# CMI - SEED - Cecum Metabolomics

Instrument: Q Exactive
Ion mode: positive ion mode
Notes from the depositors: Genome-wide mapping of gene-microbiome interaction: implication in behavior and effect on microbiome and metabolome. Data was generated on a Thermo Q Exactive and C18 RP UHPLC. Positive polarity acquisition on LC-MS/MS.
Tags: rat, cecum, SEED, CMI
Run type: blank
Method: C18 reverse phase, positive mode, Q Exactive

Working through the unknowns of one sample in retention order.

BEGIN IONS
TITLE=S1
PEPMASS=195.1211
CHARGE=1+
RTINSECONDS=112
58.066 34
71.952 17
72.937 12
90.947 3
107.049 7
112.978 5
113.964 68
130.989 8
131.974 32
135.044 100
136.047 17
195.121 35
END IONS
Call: Ion formula probably C11H16NO2+. What was isolated is the M+1 isotope of that ion.

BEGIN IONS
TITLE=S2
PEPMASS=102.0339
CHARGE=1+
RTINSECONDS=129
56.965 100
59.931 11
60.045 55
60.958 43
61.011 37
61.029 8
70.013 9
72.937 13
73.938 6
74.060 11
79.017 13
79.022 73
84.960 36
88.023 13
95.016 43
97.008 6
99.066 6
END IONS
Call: Unassigned.

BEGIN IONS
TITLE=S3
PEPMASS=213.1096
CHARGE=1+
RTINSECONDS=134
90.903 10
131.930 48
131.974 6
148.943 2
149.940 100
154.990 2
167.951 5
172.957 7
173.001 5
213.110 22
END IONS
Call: Likely inorganic or metal-containing ion. Estimated probability 0.80.
